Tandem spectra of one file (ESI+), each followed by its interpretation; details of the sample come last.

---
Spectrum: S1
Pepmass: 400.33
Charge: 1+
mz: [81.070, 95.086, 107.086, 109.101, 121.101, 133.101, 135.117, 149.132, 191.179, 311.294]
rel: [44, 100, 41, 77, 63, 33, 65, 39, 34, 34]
Fragments with one fitting formula: 149.132 C11H17+, 135.117 C10H15+, 133.101 C10H13+, 121.101 C9H13+, 109.101 C8H13+, 107.086 C8H11+, 95.086 C7H11+, 81.070 C6H9+. Eluted at 6.7 min.

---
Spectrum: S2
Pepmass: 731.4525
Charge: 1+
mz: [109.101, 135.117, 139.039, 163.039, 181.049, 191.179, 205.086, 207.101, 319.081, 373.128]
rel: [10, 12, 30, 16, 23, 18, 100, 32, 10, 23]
Fragments with one fitting formula: 139.039 C7H7O3+, 135.117 C10H15+, 109.101 C8H13+. Eluted at 6.8 min.

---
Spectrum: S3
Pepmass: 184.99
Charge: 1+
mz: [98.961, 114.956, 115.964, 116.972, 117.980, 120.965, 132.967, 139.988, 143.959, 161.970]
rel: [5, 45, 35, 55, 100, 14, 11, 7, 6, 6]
Likely inorganic or metal-containing ion. Eluted at 6.8 min.

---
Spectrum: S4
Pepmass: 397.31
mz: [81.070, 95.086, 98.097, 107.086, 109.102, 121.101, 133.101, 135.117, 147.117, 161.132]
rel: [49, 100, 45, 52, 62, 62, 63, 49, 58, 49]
Fragments with one fitting formula: 147.117 C11H15+, 135.117 C10H15+, 133.101 C10H13+, 121.101 C9H13+, 109.102 C8H13+, 107.086 C8H11+, 98.097 C6H12N+, 95.086 C7H11+, 81.070 C6H9+. Eluted at 6.8 min.

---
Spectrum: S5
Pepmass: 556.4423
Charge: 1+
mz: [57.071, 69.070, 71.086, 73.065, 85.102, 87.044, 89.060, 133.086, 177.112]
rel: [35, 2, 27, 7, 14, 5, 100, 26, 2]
Fragments with one fitting formula: 133.086 C6H13O3+, 89.060 C4H9O2+, 85.102 C6H13+, 73.065 C4H9O+, 71.086 C5H11+. Often a marker: 133.086 (polyethylene glycol unit), 89.060 (polyethylene glycol unit); isomers are possible. Eluted at 6.8 min.

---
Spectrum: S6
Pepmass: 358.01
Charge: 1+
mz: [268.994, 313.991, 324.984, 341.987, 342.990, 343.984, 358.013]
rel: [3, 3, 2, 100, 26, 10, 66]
Likely inorganic or metal-containing ion. Eluted at 6.9 min.

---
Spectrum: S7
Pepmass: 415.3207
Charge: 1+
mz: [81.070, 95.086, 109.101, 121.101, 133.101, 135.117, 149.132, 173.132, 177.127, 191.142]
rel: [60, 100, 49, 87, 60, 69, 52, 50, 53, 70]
Fragments with one fitting formula: 149.132 C11H17+, 135.117 C10H15+, 121.101 C9H13+, 109.101 C8H13+, 95.086 C7H11+, 81.070 C6H9+. Eluted at 6.7 min.

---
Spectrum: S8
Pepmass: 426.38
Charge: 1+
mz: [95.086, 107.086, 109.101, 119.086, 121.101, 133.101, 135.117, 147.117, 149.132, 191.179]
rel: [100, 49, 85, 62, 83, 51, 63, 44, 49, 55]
Fragments with one fitting formula: 149.132 C11H17+, 147.117 C11H15+, 135.117 C10H15+, 133.101 C10H13+, 121.101 C9H13+, 119.086 C9H11+, 109.101 C8H13+, 107.086 C8H11+, 95.086 C7H11+. Eluted at 6.9 min.

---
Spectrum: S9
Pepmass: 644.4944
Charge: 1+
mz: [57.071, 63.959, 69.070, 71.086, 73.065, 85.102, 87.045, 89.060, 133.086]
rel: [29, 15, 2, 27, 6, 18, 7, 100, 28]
Fragments with one fitting formula: 133.086 C6H13O3+, 89.060 C4H9O2+, 87.045 C4H7O2+, 85.102 C6H13+, 73.065 C4H9O+, 71.086 C5H11+. Often a marker: 133.086 (polyethylene glycol unit), 89.060 (polyethylene glycol unit); isomers are possible. Eluted at 6.7 min.

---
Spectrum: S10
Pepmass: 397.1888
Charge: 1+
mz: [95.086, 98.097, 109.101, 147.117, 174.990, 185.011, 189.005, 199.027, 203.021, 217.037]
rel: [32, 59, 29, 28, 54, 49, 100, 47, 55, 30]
Fragments with one fitting formula: 147.117 C11H15+, 109.101 C8H13+, 98.097 C6H12N+, 95.086 C7H11+. Eluted at 6.8 min.

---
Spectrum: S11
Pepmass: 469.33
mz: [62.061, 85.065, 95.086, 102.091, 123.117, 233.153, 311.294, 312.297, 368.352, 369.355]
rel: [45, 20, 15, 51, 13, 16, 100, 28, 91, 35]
Fragments with one fitting formula: 123.117 C9H15+, 102.091 C5H12NO+, 95.086 C7H11+, 85.065 C5H9O+, 62.061 C2H8NO+. Eluted at 6.7 min.

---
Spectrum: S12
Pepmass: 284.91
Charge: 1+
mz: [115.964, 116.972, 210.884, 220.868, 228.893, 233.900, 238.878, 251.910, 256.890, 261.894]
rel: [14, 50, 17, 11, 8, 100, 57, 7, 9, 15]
Likely inorganic or metal-containing ion. Eluted at 6.7 min.

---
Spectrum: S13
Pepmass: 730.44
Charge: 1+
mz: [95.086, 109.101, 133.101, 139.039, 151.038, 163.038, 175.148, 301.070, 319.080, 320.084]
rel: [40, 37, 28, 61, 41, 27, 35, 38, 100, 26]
Fragments with one fitting formula: 109.101 C8H13+, 95.086 C7H11+. Eluted at 6.7 min.

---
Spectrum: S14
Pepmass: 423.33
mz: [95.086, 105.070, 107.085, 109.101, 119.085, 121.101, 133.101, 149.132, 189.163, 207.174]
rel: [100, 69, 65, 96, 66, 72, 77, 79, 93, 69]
Fragments with one fitting formula: 121.101 C9H13+, 119.085 C9H11+, 109.101 C8H13+, 107.085 C8H11+, 105.070 C8H9+, 95.086 C7H11+. Eluted at 6.7 min.

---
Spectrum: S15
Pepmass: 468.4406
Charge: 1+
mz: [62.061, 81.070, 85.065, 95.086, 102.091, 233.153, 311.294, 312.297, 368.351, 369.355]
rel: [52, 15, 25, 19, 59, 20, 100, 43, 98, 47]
Fragments with one fitting formula: 102.091 C5H12NO+, 95.086 C7H11+, 85.065 C5H9O+, 81.070 C6H9+, 62.061 C2H8NO+. Eluted at 6.7 min.

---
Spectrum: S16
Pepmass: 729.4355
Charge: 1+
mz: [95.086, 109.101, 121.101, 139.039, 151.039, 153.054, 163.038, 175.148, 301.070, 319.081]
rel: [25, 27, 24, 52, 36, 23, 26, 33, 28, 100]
Fragments with one fitting formula: 153.054 C8H9O3+, 121.101 C9H13+, 109.101 C8H13+, 95.086 C7H11+. Eluted at 6.7 min.

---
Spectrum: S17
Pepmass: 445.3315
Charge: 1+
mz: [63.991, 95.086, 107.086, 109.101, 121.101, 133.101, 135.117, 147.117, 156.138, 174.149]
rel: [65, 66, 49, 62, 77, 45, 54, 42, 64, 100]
Fragments with one fitting formula: 174.149 C9H20NO2+, 156.138 C9H18NO+, 147.117 C11H15+, 121.101 C9H13+, 109.101 C8H13+, 107.086 C8H11+, 95.086 C7H11+. Eluted at 6.9 min.

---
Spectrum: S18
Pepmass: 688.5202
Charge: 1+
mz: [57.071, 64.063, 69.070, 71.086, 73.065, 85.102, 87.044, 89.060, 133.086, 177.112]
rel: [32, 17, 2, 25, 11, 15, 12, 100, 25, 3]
Fragments with one fitting formula: 133.086 C6H13O3+, 89.060 C4H9O2+, 87.044 C4H7O2+, 85.102 C6H13+, 73.065 C4H9O+, 71.086 C5H11+. Often a marker: 133.086 (polyethylene glycol unit), 89.060 (polyethylene glycol unit); isomers are possible. Eluted at 6.7 min.

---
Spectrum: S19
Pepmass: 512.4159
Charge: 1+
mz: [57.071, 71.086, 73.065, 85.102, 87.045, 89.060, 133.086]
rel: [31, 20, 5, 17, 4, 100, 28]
Fragments with one fitting formula: 133.086 C6H13O3+, 89.060 C4H9O2+, 85.102 C6H13+, 73.065 C4H9O+, 71.086 C5H11+. Often a marker: 133.086 (polyethylene glycol unit), 89.060 (polyethylene glycol unit); isomers are possible. Eluted at 6.8 min.

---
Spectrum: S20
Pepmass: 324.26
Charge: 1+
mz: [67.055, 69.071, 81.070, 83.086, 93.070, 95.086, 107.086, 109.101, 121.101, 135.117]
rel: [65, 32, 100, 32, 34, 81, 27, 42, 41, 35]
Fragments with one fitting formula: 121.101 C9H13+, 109.101 C8H13+, 107.086 C8H11+, 95.086 C7H11+, 93.070 C7H9+, 83.086 C6H11+, 81.070 C6H9+, 69.071 C5H9+. Eluted at 6.8 min.

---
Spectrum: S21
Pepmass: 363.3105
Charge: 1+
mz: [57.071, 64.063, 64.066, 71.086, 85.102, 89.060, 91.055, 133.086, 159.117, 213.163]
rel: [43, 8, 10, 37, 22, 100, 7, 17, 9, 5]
Fragments with one fitting formula: 159.117 C12H15+, 133.086 C6H13O3+, 91.055 C7H7+, 89.060 C4H9O2+, 85.102 C6H13+, 71.086 C5H11+. Often a marker: 133.086 (polyethylene glycol unit), 89.060 (polyethylene glycol unit); isomers are possible. Eluted at 6.8 min.

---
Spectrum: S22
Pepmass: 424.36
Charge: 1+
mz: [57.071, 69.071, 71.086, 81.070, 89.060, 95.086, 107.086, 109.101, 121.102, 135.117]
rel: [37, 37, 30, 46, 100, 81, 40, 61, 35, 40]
Fragments with one fitting formula: 135.117 C10H15+, 121.102 C9H13+, 109.101 C8H13+, 107.086 C8H11+, 95.086 C7H11+, 89.060 C4H9O2+, 81.070 C6H9+. Often a marker: 89.060 (polyethylene glycol unit); isomers are possible. Eluted at 6.8 min.

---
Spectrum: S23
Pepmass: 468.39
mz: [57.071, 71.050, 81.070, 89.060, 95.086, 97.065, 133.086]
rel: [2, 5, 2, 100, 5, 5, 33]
Fragments with one fitting formula: 133.086 C6H13O3+, 95.086 C7H11+, 89.060 C4H9O2+. Often a marker: 133.086 (polyethylene glycol unit), 89.060 (polyethylene glycol unit); isomers are possible. Eluted at 6.6 min.

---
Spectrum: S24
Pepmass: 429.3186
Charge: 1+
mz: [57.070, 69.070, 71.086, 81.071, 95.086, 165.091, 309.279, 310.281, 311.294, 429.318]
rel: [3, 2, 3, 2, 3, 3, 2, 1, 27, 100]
Fragments with one fitting formula: 95.086 C7H11+, 71.086 C5H11+, 69.070 C5H9+, 57.070 C4H9+. Eluted at 6.7 min.

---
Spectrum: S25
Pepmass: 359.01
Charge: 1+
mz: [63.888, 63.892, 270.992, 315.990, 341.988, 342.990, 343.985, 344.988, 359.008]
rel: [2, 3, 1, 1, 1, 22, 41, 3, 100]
Likely inorganic or metal-containing ion. Eluted at 6.9 min.

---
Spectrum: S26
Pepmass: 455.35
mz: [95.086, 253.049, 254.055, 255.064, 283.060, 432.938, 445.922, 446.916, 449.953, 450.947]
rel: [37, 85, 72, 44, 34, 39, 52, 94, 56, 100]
Fragments with one fitting formula: 95.086 C7H11+. Eluted at 6.9 min.

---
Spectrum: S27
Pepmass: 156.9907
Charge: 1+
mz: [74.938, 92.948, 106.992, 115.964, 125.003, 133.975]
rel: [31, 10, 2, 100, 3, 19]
Likely inorganic or metal-containing ion. Eluted at 6.8 min.

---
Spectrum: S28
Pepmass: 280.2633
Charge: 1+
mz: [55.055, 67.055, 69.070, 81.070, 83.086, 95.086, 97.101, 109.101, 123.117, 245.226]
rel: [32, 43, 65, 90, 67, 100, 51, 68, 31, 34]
Fragments with one fitting formula: 123.117 C9H15+, 109.101 C8H13+, 97.101 C7H13+, 95.086 C7H11+, 83.086 C6H11+, 81.070 C6H9+, 69.070 C5H9+, 67.055 C5H7+. Eluted at 6.7 min.

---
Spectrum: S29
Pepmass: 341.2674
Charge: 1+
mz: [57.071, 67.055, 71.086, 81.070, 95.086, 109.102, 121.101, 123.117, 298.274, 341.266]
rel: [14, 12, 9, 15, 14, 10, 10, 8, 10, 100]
Fragments with one fitting formula: 123.117 C9H15+, 121.101 C9H13+, 109.102 C8H13+, 95.086 C7H11+, 81.070 C6H9+, 67.055 C5H7+. Eluted at 6.8 min.

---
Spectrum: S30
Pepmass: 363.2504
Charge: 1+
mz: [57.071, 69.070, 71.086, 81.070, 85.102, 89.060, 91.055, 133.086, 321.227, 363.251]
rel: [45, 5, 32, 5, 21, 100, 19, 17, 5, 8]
Fragments with one fitting formula: 133.086 C6H13O3+, 91.055 C7H7+, 89.060 C4H9O2+, 85.102 C6H13+, 71.086 C5H11+, 69.070 C5H9+. Often a marker: 133.086 (polyethylene glycol unit), 91.055 (benzyl or tropylium), 89.060 (polyethylene glycol unit); isomers are possible. Eluted at 6.8 min.

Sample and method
Species: Euphorbiaceae
Mass spectrometer: Q-Exactive Plus
Study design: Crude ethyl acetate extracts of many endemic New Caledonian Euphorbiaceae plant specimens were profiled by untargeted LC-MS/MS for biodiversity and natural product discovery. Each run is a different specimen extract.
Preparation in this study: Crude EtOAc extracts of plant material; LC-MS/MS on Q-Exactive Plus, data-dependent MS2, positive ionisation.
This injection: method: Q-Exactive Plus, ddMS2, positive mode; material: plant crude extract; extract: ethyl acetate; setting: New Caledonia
Study: New Caledonian Euphorbiaceae part2
